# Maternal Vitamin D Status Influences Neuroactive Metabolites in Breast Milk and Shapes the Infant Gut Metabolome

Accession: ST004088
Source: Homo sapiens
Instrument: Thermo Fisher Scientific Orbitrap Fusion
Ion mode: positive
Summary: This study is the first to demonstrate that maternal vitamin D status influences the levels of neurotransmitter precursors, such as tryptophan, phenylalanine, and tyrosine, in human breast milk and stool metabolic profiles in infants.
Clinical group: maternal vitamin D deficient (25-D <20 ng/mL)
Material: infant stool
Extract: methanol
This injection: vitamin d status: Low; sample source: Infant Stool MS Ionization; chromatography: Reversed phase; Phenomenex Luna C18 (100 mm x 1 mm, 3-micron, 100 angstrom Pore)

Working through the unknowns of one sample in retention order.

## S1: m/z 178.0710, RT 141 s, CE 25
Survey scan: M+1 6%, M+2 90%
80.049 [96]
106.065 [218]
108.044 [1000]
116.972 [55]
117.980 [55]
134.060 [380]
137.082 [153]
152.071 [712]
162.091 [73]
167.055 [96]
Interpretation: Composition C6H12NO5+; not identified further. A better scan would help confirm this. Some main peaks are unassigned, so the spectrum may be mixed.

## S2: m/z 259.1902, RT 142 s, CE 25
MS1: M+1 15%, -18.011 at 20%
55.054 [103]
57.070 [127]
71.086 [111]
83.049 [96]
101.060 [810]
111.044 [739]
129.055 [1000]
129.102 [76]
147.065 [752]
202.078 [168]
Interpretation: [M+H]+ of C14H26O4; probably Mono(2-ethylhexyl) adipate, CCCCC(CC)COC(=O)CCCCC(=O)O or a near isomer. Class: Fatty Acyls.
Fragment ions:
  55.054 C4H7+
  57.070 C4H9+
  71.086 C5H11+
  83.049 C5H7O+
  101.060 C5H9O2+
  111.044 C6H7O2+
  129.055 C6H9O3+
  147.065 C6H11O4+
Structure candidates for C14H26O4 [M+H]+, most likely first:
  Mono(2-ethylhexyl) adipate, CCCCC(CC)COC(=O)CCCCC(=O)O (0.20)
  Diisobutyl adipate, CC(C)COC(=O)CCCCC(=O)OCC(C)C (0.04)
  something else (0.76)

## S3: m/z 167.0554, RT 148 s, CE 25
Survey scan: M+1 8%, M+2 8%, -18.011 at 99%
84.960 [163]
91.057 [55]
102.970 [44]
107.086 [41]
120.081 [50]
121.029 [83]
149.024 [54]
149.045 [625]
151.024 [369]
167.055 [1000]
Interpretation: Likely siloxane background ion.

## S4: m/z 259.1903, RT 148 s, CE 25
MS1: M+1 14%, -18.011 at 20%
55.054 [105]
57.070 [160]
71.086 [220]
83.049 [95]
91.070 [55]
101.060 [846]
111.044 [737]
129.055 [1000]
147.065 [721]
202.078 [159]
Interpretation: [M+H]+ of C14H26O4; probably Mono(2-ethylhexyl) adipate, CCCCC(CC)COC(=O)CCCCC(=O)O or a near isomer.
Fragment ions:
  55.054 C4H7+
  57.070 C4H9+
  71.086 C5H11+
  83.049 C5H7O+
  101.060 C5H9O2+
  111.044 C6H7O2+
  129.055 C6H9O3+
  147.065 C6H11O4+
Structure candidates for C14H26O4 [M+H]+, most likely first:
  Mono(2-ethylhexyl) adipate, CCCCC(CC)COC(=O)CCCCC(=O)O (0.20)
  Diisobutyl adipate, CC(C)COC(=O)CCCCC(=O)OCC(C)C (0.04)
  something else (0.76)

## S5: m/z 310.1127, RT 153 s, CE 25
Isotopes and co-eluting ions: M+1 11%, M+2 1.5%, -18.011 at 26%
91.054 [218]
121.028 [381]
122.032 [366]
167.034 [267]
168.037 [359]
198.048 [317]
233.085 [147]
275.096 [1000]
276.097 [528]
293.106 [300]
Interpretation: Composition C11H20NO9+; not identified further. A better scan would help confirm this. Some main peaks are unassigned, so the spectrum may be mixed.

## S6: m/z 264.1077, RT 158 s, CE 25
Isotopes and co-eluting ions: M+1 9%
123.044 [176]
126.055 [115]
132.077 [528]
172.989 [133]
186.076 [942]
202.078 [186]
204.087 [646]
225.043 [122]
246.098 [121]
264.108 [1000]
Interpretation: C10H18NO7+; most likely C10H17NO7 as [M+H]+. No structure assigned.
Fragment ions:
  123.044 C7H7O2+
  126.055 C6H8NO2+
  186.076 C8H12NO4+
  204.087 C8H14NO5+
  246.098 C10H16NO6+
  264.108 C10H18NO7+ (precursor)

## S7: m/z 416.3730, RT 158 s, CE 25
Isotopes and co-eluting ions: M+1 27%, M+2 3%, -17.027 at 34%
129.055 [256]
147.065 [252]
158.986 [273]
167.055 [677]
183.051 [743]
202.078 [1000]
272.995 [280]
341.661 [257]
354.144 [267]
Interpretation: Ion formula probably C24H50NO4+. A better scan would help confirm this. Some main peaks are unassigned, so the spectrum may be mixed.

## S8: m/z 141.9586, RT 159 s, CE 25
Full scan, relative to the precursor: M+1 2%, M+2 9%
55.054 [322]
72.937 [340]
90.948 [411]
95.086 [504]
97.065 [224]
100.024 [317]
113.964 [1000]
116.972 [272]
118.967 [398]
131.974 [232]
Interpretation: Likely inorganic or metal-containing ion.

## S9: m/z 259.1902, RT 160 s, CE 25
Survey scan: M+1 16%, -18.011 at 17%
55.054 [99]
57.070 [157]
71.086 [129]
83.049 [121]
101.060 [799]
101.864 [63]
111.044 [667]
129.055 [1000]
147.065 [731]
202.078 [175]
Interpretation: [M+H]+ of C14H26O4; probably Mono(2-ethylhexyl) adipate, CCCCC(CC)COC(=O)CCCCC(=O)O or a near isomer. Class: Fatty Acyls.
Fragment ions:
  55.054 C4H7+
  57.070 C4H9+
  71.086 C5H11+
  83.049 C5H7O+
  101.060 C5H9O2+
  111.044 C6H7O2+
  129.055 C6H9O3+
  147.065 C6H11O4+
Structure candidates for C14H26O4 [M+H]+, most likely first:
  Mono(2-ethylhexyl) adipate, CCCCC(CC)COC(=O)CCCCC(=O)O (0.20)
  Diisobutyl adipate, CC(C)COC(=O)CCCCC(=O)OCC(C)C (0.04)
  something else (0.76)

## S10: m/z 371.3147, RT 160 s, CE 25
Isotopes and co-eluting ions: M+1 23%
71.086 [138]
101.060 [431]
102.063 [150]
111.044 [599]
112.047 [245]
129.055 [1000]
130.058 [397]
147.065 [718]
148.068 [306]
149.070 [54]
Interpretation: [M+H]+ of C22H42O4; best candidate, uncertain: Di(2-ethylhexyl) adipate, CCCCC(CC)COC(=O)CCCCC(=O)OCC(CC)CCCC.
Fragment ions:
  71.086 C5H11+
  101.060 C5H9O2+
  111.044 C6H7O2+
  129.055 C6H9O3+
  147.065 C6H11O4+
Structure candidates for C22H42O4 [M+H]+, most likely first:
  Di(2-ethylhexyl) adipate, CCCCC(CC)COC(=O)CCCCC(=O)OCC(CC)CCCC (0.69)
  something else (0.31)

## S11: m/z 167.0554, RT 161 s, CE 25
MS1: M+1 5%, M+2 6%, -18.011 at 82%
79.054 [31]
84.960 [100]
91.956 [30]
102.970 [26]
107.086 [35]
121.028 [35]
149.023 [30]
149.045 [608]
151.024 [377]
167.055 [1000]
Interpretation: Likely siloxane background ion.

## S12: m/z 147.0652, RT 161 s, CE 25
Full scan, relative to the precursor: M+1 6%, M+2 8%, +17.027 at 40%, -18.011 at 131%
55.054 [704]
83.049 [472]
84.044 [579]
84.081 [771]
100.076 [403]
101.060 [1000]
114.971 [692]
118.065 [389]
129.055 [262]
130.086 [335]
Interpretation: Losses from the precursor: H2O to 129.055, CH2O2 to 101.060, CH2O2 + H2O to 83.049. Low-mass fragments fit 129.055 C6H9O3+, 101.060 C5H9O2+, 84.081 C5H10N+, 84.044 C4H6NO+, 83.049 C5H7O+, 55.054 C4H7+. Possible markers: 84.081 (lysine or pipecolate immonium), 84.044 (glutamate or glutamine fragment). No formula scored well. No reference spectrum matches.

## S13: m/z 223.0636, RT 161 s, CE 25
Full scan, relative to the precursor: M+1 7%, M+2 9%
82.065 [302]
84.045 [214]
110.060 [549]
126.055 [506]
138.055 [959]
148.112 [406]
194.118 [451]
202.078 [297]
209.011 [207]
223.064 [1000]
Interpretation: Low-mass fragments fit 110.060 C6H8NO+, 84.045 C4H6NO+, 82.065 C5H8N+. Possible markers: 84.045 (glutamate or glutamine fragment). No formula scored well. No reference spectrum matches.

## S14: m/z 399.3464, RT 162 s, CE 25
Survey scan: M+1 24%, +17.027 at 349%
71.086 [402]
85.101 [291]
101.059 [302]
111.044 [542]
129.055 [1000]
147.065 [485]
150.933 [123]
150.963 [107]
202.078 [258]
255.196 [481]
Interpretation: C24H47O4+; most likely C24H46O4 as [M+H]+. No structure assigned.
Fragment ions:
  71.086 C5H11+
  85.101 C6H13+
  101.059 C5H9O2+
  111.044 C6H7O2+
  129.055 C6H9O3+
  147.065 C6H11O4+
  255.196 C15H27O3+
Structure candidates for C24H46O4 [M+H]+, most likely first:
  bis(7-methyloctyl) hexanedioate, CC(C)CCCCCCOC(=O)CCCCC(=O)OCCCCCCC(C)C (0.21)
  bis(3,5,5-trimethylhexyl) hexanedioate, CC(CCOC(=O)CCCCC(=O)OCCC(C)CC(C)(C)C)CC(C)(C)C (0.05)
  something else (0.74)

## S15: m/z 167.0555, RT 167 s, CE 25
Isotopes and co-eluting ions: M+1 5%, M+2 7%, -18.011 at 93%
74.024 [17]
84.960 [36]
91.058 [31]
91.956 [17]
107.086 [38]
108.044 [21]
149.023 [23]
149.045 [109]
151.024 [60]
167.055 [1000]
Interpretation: Likely siloxane background ion.
